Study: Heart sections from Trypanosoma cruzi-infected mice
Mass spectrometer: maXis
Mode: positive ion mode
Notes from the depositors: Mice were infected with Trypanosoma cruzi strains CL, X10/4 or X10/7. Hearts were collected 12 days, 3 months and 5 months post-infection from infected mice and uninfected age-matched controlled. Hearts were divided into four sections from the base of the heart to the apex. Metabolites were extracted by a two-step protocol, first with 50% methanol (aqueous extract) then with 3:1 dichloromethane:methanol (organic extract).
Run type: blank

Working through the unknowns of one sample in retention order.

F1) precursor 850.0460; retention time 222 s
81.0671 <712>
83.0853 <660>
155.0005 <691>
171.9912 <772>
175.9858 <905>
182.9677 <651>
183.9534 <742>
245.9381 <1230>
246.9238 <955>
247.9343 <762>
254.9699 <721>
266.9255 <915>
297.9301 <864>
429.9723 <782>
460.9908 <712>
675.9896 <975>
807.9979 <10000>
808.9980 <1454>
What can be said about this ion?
Neutral losses: C3H6 to 807.9979. Formula: undetermined. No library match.

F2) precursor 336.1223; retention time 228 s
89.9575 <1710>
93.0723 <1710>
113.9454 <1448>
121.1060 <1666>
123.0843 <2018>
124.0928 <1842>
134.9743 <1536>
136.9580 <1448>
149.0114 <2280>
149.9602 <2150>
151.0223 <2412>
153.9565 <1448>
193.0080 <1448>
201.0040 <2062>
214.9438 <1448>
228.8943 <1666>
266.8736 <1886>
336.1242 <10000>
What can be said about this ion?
Tentative composition C18H19NNaO4+. Another ion of the same compound would help confirm this. Some main peaks are unassigned, so the spectrum may be mixed.

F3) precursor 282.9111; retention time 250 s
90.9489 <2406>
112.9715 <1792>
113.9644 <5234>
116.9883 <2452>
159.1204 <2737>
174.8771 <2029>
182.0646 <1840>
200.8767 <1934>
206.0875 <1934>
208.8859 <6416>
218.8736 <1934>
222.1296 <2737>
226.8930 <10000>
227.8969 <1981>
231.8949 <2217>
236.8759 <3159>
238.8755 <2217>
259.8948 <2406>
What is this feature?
Formula: undetermined. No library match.
